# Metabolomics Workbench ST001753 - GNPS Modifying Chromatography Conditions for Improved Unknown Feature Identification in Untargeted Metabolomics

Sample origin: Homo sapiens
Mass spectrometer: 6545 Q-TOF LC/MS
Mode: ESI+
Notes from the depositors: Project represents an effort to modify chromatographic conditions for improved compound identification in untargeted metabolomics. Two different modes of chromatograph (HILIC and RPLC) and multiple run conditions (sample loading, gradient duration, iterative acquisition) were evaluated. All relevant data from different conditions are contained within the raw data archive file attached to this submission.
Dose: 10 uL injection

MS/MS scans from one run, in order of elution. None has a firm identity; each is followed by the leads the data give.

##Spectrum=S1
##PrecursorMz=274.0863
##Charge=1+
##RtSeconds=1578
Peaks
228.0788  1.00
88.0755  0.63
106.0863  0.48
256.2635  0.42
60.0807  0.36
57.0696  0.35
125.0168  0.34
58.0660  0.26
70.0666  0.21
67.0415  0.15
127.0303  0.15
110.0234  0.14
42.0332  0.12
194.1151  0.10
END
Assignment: By mass alone: 110.0234 C5H4NO2+, 106.0863 C4H12NO2+, 88.0755 C4H10NO+, 60.0807 C3H10N+, 57.0696 C4H9+, 42.0332 C2H4N+.

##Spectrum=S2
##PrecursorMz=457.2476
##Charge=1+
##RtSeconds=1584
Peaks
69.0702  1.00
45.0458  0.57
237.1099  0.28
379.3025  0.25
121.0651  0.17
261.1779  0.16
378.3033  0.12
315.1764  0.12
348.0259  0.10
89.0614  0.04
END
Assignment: By mass alone: 121.0651 C8H9O+, 69.0702 C5H9+.

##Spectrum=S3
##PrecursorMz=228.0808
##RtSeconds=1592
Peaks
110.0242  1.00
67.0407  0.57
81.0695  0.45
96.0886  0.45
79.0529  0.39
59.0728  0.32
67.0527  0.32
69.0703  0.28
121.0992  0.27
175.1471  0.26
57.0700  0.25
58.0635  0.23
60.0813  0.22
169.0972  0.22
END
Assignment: By mass alone: 169.0972 C8H13N2O2+, 81.0695 C6H9+, 69.0703 C5H9+, 60.0813 C3H10N+, 57.0700 C4H9+.

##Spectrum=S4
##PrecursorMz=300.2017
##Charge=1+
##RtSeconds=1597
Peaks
45.0343  1.00 = C2H5O+
89.0593  0.82 = C4H9O2+ (*CCOCCO)
133.0853  0.80 = C6H13O3+ (*CCOCCOCCO)
101.0616  0.41
84.0430  0.14
104.0682  0.07
72.0427  0.06
177.1132  0.05
220.1656  0.04
123.0808  0.04
45.0662  0.03
END
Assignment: Likely Hexaethylene glycol, OCCOCCOCCOCCOCCOCCO (C12H26O7, [M+NH4]+).
Chance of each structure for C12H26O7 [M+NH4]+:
  0.88 Hexaethylene glycol, OCCOCCOCCOCCOCCOCCO
  0.12 other

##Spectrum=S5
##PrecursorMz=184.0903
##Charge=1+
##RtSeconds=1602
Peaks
169.0663  1.00 = C7H11N3S+•
184.0905  0.39 = precursor
138.0243  0.18 = C6H6N2S+•
67.0418  0.14
138.1255  0.12
59.0737  0.10
166.0733  0.10
128.0700  0.09
138.0883  0.09
123.1123  0.09
128.0417  0.08
72.0809  0.07 = C4H10N+ (C4H4N2S lost)
125.0175  0.06 = C5H5N2S+ (C3H9N lost)
86.0942  0.05
END
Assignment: Tentative composition C8H14N3S+.

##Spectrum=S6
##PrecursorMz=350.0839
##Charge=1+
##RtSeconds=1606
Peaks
174.0530  1.00 = C8H9NNaO2+ (C6H8O6 lost)
350.0883  0.20 = precursor
149.1050  0.13
43.0178  0.11 = C2H3O+
228.9344  0.10
199.0213  0.10 = C6H8NaO6+ (C8H9NO2 lost)
333.1084  0.08
230.0998  0.08
83.0486  0.08 = C5H7O+
151.0960  0.08
156.0771  0.07
246.1304  0.07
294.0956  0.07
145.0818  0.07
END
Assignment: [M+Na]+ of C14H17NO8; a weak lead is Acetaminophen glucuronide, CC(=O)Nc1ccc(OC2OC(C(=O)O)C(O)C(O)C2O)cc1 or something close to it. Class: Organooxygen compounds.
Chance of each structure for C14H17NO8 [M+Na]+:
  0.58 Acetaminophen glucuronide, CC(=O)Nc1ccc(OC2OC(C(=O)O)C(O)C(O)C2O)cc1
  0.03 CC(=O)Nc1ccccc1OC1OC(C(=O)O)C(O)C(O)C1O
  0.39 other

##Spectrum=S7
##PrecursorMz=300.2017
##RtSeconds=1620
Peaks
45.0338  1.00 = C2H5O+
89.0591  0.68 = C4H9O2+ (*CCOCCO)
210.1842  0.17
163.0713  0.15
84.0431  0.15
133.0843  0.11
63.0434  0.10 = C2H7O2+
240.2265  0.08
59.0609  0.04
87.9041  0.03
END
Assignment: Likely Hexaethylene glycol, OCCOCCOCCOCCOCCOCCO (C12H26O7, [M+NH4]+).
Chance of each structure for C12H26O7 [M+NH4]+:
  0.88 Hexaethylene glycol, OCCOCCOCCOCCOCCOCCO
  0.12 other

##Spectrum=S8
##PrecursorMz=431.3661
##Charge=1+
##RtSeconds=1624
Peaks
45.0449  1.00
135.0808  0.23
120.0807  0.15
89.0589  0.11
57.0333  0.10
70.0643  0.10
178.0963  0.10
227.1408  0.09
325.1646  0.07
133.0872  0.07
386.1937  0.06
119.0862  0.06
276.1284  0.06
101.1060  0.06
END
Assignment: By mass alone: 135.0808 C9H11O+, 120.0807 C8H10N+, 89.0589 C4H9O2+, 57.0333 C3H5O+. Often a marker: 120.0807 (phenylalanine immonium); isomers are possible.

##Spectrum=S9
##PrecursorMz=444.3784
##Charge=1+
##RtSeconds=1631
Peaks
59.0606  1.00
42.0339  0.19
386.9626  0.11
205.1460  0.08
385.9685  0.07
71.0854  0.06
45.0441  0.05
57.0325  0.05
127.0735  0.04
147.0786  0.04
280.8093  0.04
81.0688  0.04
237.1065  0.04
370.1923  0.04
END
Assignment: Ranked ion formulas (unconfirmed): C24H50N3O4+ 0.43. By mass alone: 71.0854 C5H11+, 59.0606 C2H7N2+, 42.0339 C2H4N+.

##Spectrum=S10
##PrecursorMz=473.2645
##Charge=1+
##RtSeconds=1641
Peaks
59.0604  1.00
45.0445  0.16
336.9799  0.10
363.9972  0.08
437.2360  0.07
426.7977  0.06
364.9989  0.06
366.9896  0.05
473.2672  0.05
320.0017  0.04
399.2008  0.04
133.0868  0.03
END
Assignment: Ranked ion formulas (unconfirmed): C26H37N2O6+ 0.18. By mass alone: 59.0604 C2H7N2+.

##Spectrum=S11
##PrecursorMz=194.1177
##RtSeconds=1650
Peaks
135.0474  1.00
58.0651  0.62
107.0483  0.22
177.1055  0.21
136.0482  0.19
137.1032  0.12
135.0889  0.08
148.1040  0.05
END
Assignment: Tentative composition C11H16NO2+. This spectrum alone may not be enough to confirm it. Much of the strong signal is not assigned to this ion.

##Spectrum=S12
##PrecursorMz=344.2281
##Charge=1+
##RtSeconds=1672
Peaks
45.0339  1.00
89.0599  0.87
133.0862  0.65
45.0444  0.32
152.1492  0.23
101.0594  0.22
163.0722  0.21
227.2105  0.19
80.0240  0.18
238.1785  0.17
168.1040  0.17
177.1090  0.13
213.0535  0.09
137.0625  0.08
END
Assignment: Ranked ion formulas (unconfirmed): C15H30N5O4+ 0.10. By mass alone: 133.0862 C6H13O3+, 101.0594 C5H9O2+, 89.0599 C4H9O2+, 80.0240 C3H2N3+, 45.0339 C2H5O+. Often a marker: 133.0862 (polyethylene glycol unit), 89.0599 (polyethylene glycol unit); isomers are possible.

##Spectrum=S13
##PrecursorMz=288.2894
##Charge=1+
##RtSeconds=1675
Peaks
288.2902  1.00 = precursor
106.0862  1.00 = C4H12NO2+ (C13H26 lost)
70.0648  0.57 = C4H8N+
88.0762  0.47 = C4H10NO+
85.0271  0.37
57.0694  0.33 = C4H9+
101.0605  0.28 = C5H9O2+ (C12H29N lost)
116.0704  0.22
243.2016  0.20
56.0482  0.20
45.0441  0.18
107.0862  0.18 = C8H11+ (C9H27NO2 lost)
149.1302  0.16
123.0746  0.11
END
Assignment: The ion is C17H38NO2+.
Chance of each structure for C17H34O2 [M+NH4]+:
  0.29 Methyl hexadecanoate, CCCCCCCCCCCCCCCC(=O)OC
  0.10 FA 17:0, CCCCCCCCCCCCCCCCC(=O)O
  0.61 other

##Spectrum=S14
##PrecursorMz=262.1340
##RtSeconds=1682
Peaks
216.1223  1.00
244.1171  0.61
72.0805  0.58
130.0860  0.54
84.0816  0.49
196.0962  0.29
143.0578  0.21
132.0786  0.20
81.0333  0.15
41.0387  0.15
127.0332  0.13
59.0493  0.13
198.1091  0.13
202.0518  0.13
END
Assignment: By mass alone: 72.0805 C4H10N+, 59.0493 C3H7O+, 41.0387 C3H5+.

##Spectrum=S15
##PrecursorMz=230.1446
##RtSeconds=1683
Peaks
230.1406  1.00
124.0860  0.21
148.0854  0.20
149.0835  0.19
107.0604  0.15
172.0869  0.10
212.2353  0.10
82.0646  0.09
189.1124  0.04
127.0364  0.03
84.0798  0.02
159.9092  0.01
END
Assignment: Not annotated.

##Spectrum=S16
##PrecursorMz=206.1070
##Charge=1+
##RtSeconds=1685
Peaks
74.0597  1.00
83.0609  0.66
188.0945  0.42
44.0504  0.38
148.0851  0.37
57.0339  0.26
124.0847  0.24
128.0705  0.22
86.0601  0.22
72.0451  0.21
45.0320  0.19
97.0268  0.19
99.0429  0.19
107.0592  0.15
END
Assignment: By mass alone: 86.0601 C4H8NO+, 83.0609 C4H7N2+, 74.0597 C3H8NO+, 57.0339 C3H5O+.

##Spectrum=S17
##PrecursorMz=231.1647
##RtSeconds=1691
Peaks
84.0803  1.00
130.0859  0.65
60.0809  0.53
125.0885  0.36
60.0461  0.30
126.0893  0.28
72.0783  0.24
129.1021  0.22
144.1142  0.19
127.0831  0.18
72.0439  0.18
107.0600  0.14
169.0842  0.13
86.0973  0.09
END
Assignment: By mass alone: 84.0803 C5H10N+, 60.0809 C3H10N+. Often a marker: 84.0803 (lysine or pipecolate immonium); isomers are possible.

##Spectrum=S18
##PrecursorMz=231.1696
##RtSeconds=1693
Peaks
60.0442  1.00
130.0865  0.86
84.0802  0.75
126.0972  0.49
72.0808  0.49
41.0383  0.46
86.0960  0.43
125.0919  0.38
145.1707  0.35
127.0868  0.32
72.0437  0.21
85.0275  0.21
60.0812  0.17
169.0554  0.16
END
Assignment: Ranked ion formulas (unconfirmed): C11H23N2O3+ 0.39. By mass alone: 130.0865 C6H12NO2+, 127.0868 C6H11N2O+, 86.0960 C5H12N+, 84.0802 C5H10N+, 72.0808 C4H10N+, 72.0437 C3H6NO+, 60.0812 C3H10N+, 60.0442 C2H6NO+, 41.0383 C3H5+. Often a marker: 86.0960 (leucine or isoleucine immonium), 84.0802 (lysine or pipecolate immonium); isomers are possible.

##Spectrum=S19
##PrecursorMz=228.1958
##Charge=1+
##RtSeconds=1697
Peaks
95.0862  1.00 = C7H11+ (C6H15NO2 lost)
109.0976  0.76
123.1167  0.52 = C9H15+ (C4H11NO2 lost)
97.1028  0.46
138.1369  0.41
126.0924  0.32
105.0698  0.27 = C8H9+ (C5H17NO2 lost)
43.0535  0.20 = C3H7+ (C10H19NO2 lost)
110.0653  0.18
67.0546  0.17 = C5H7+ (C8H19NO2 lost)
117.0341  0.17
55.0538  0.17 = C4H7+ (C9H19NO2 lost)
107.0842  0.16
85.0651  0.13 = C5H9O+ (C8H17NO lost)
END
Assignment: Tentative composition C13H26NO2+.

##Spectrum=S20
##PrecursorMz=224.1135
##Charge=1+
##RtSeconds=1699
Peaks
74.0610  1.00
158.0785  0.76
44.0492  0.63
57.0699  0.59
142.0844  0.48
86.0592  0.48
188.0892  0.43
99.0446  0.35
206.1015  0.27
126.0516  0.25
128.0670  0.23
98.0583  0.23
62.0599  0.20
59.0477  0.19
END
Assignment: Tentative composition C8H18NO6+. This scan alone may not settle the call.

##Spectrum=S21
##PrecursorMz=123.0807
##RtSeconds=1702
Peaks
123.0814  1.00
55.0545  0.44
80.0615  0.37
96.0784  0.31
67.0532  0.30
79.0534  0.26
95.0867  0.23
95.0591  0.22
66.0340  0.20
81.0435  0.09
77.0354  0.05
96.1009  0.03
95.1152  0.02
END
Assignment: Losses from the precursor: CO to 95.0867. By mass alone: 66.0340 C4H4N+, 55.0545 C4H7+.

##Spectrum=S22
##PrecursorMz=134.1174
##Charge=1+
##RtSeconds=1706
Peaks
86.0958  1.00 = C5H12N+ (CH4O2 lost)
44.0499  0.88 = C2H6N+ (C4H10O2 lost)
92.0587  0.55
43.0292  0.52
134.1161  0.35 = precursor
45.0540  0.28
89.0608  0.19
117.1174  0.13
72.0807  0.12 = C4H10N+ (C2H6O2 lost)
89.0821  0.10
106.0639  0.09
116.1079  0.06
END
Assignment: Ion C6H16NO2+, likely [M+H]+ of C6H15NO2; structure open.

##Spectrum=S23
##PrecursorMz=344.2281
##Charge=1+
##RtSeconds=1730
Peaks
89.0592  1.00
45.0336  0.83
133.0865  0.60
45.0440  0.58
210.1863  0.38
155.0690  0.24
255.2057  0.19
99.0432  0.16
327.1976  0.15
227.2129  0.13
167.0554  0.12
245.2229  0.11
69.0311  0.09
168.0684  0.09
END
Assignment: By mass alone: 89.0592 C4H9O2+, 45.0336 C2H5O+. Often a marker: 89.0592 (polyethylene glycol unit); isomers are possible.

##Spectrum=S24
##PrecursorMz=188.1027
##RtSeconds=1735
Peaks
84.0444  1.00 = C4H6NO+ (C3H8N2O2 lost)
130.0479  0.36
42.0344  0.32 = C2H4N+ (C5H10N2O3 lost)
59.0590  0.21
125.0716  0.17 = C6H9N2O+ (CH5NO2 lost)
70.0630  0.11
85.0458  0.07
171.0789  0.07
60.0441  0.07 = C2H6NO+ (C5H8N2O2 lost)
71.0469  0.06
126.0890  0.05
41.0388  0.04 = C3H5+ (C4H9N3O3 lost)
158.0896  0.03
END
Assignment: Ion C7H14N3O3+, likely [M+H]+ of C7H13N3O3; structure open. Class: Carboxylic acids and derivatives. This scan alone may not settle the call.
Chance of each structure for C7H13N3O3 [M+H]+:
  0.12 CC(=N)NC(=O)CCC(N)C(=O)O (in silico)
  0.05 CC(=O)NC(CCC(=N)N)C(=O)O (in silico)
  0.05 5-amino-2-(1-aminoethylideneamino)-5-oxopentanoic acid, CC(N)=NC(CCC(N)=O)C(=O)O
  0.78 other

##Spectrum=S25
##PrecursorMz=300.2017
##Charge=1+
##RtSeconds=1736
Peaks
89.0602  1.00 = C4H9O2+ (*CCOCCO)
104.0693  0.43
45.0328  0.36 = C2H5O+
133.0859  0.36 = C6H13O3+ (*CCOCCOCCO)
81.0691  0.31 = C6H9+
220.1687  0.25
283.1247  0.19
254.1293  0.18
154.1278  0.18
134.0885  0.17
111.0771  0.14
192.1746  0.14
200.0529  0.09
134.8673  0.09
END
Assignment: Likely Hexaethylene glycol, OCCOCCOCCOCCOCCOCCO (C12H26O7, [M+NH4]+). This scan alone may not settle the call.
Chance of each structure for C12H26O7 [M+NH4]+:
  0.82 Hexaethylene glycol, OCCOCCOCCOCCOCCOCCO
  0.18 other

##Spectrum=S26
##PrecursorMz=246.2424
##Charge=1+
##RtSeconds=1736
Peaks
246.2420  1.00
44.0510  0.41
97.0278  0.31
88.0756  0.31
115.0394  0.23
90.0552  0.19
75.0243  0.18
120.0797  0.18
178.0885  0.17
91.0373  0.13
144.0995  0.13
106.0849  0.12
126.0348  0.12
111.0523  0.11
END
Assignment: Tentative composition C14H32NO2+.

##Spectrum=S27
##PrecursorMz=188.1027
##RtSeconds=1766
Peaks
84.0445  1.00 = C4H6NO+ (C3H8N2O2 lost)
130.0485  0.49
171.0734  0.27
59.0611  0.20 = C2H7N2+ (C5H7NO3 lost)
101.0703  0.15 = C4H9N2O+ (C3H5NO2 lost)
98.0586  0.15
102.0553  0.13 = C4H8NO2+ (C3H6N2O lost)
104.0688  0.13
84.0811  0.12 = C5H10N+ (C2H4N2O3 lost)
97.0738  0.06
58.0658  0.04 = C3H8N+ (C4H6N2O3 lost)
99.0522  0.04
153.0643  0.04
147.0907  0.03
END
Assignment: Ion C7H14N3O3+, likely [M+H]+ of C7H13N3O3; structure open. Class: Carboxylic acids and derivatives. This scan alone may not settle the call.
Chance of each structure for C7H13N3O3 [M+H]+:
  0.14 CC(=N)NC(=O)CCC(N)C(=O)O (in silico)
  0.05 5-amino-2-(1-aminoethylideneamino)-5-oxopentanoic acid, CC(N)=NC(CCC(N)=O)C(=O)O
  0.04 N-acetyl-2-aminopentanediamide, CC(=O)NC(=O)C(N)CCC(N)=O
  0.03 CC(=O)NC(CCC(=N)N)C(=O)O (in silico)
  0.74 other

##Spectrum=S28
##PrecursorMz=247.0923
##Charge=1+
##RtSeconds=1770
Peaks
90.0546  1.00 = C3H8NO2+ (C6H7NO4 lost)
157.0630  0.87
44.0493  0.81 = C2H6N+
88.0387  0.68 = C3H6NO2+ (C6H9NO4 lost)
247.0921  0.61 = precursor
115.0402  0.58
85.0288  0.51 = C4H5O2+ (C5H10N2O4 lost)
84.0818  0.46
158.0907  0.36
70.0644  0.31 = C4H8N+ (C5H7NO6 lost)
70.0279  0.28 = C3H4NO+ (C6H11NO5 lost)
230.1182  0.27
124.0852  0.26
97.0276  0.23 = C5H5O2+ (C4H10N2O4 lost)
END
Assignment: Ion C9H15N2O6+, likely [M+H]+ of C9H14N2O6; structure open.
Chance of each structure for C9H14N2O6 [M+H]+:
  0.39 5,6-Dihydrouridine, O=C1CCN(C2OC(CO)C(O)C2O)C(=O)N1
  0.03 CC(=O)NC(CC(=O)O)C(=O)NC(C)C(=O)O
  0.03 NC(=O)CC(NC(=O)CCCC(=O)O)C(=O)O (in silico)
  0.55 other

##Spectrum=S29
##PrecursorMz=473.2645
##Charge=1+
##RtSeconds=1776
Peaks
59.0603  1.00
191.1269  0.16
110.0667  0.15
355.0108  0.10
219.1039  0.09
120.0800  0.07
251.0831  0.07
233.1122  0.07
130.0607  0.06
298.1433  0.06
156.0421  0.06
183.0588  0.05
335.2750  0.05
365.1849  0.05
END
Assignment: By mass alone: 120.0800 C8H10N+, 59.0603 C2H7N2+.
